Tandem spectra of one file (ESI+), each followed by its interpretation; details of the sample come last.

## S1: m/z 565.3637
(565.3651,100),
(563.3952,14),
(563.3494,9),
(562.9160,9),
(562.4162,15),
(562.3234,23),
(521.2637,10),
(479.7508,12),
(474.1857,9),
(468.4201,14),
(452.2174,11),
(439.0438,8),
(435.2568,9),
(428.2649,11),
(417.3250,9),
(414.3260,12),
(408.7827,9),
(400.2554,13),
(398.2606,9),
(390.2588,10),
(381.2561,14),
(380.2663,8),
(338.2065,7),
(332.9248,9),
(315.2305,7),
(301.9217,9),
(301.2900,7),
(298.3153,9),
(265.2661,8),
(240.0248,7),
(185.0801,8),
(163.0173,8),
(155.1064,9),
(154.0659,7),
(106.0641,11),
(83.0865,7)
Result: Best ion formula, uncertain: C29H54N2NaO5S+. Another ion of the same compound would help confirm this. It comes off at 9.8 min.

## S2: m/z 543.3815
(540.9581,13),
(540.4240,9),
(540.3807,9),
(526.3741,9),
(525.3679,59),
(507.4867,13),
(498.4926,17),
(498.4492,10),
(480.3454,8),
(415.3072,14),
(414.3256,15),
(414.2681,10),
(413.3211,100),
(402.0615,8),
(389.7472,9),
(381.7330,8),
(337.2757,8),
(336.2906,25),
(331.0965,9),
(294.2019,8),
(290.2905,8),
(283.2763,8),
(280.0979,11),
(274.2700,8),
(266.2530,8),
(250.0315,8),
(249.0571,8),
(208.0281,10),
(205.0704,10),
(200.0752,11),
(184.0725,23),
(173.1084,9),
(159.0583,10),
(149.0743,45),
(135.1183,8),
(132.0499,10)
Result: Best ion formula, uncertain: C29H55N2O5S+. A better scan would help confirm this. It comes off at 9.8 min.
Peak assignments: 149.0743 = C5H13N2OS+ | 159.0583 = C6H11N2OS+ | 173.1084 = C11H13N2+ | 184.0725 = C9H12O4+• | 200.0752 = C9H14NO2S+ | 208.0281 = C6H10NO5S+ | 336.2906 = C21H38NO2+ | 413.3211 = C23H45N2O2S+ | 414.2681 = C22H40NO4S+ | 415.3072 = C26H41NO3+•

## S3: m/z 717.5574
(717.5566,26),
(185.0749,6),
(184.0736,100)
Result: Best ion formula, uncertain: C39H78N2O7P+. It comes off at 11.1 min.
Peak assignments: 184.0736 = C5H15NO4P+ | 717.5566 = precursor

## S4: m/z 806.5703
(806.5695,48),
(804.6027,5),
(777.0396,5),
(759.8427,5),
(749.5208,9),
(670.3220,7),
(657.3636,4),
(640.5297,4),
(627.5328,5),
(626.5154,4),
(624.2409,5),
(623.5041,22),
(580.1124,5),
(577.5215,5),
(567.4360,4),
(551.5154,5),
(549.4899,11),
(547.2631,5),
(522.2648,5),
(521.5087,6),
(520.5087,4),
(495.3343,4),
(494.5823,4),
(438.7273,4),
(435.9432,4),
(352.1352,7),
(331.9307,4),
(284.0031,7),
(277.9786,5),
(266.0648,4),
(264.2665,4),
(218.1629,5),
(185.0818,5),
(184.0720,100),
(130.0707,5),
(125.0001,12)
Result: Ion formula C46H81NO8P+; adduct and structure open. It comes off at 9.8 min.

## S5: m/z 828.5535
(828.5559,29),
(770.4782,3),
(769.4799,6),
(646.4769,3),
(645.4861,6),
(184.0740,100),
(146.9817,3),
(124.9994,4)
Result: Best ion formula, uncertain: C46H80NNaO8P+. Class: Glycerophospholipids. It comes off at 11.0 min.
Peak assignments: 769.4799 = C43H71NaO8P+ (loss of C3H9N) | 828.5559 = precursor

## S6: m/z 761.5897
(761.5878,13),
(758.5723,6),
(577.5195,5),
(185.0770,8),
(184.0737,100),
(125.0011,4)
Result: Likely the lipid PC 34:1 (C42H82NO8P, [M+H]+). The selected precursor is its M+1 isotope peak. It comes off at 10.6 min.

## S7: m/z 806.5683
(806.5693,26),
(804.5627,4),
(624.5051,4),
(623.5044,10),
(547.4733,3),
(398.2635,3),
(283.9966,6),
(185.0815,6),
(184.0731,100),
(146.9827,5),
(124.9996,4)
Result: Ion C46H81NO8P+, likely [M+H]+ of C46H80NO8P; structure open. Class: Glycerophospholipids. It comes off at 10.5 min.
Peak assignments: 124.9996 = C2H6O4P+ | 184.0731 = C5H15NO4P+ | 185.0815 = C9H13O4+ | 283.9966 = C10H7NO7P+ | 623.5044 = C41H67O4+

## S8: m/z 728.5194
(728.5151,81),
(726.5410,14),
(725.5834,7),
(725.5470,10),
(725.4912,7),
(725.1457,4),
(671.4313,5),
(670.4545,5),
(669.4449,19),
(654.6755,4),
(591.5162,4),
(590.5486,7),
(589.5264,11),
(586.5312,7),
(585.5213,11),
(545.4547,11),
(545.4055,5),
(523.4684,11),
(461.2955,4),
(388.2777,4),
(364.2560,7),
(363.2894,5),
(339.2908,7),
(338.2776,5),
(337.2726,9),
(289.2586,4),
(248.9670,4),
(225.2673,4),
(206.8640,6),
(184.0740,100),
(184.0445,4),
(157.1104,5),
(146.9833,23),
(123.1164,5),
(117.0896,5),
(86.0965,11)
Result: Mass differences fit C3H9N to 669.4449. Low-mass fragments fit 123.1164 C9H15+, 86.0965 C5H12N+. Formula: undetermined. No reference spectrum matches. It comes off at 11.3 min.

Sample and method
Source: Mus musculus
Acquired on: maXis
Preparation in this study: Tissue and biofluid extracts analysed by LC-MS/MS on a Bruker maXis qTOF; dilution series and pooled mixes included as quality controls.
Treatment: saline, Streptococcus
Material: fetal intestine
Study: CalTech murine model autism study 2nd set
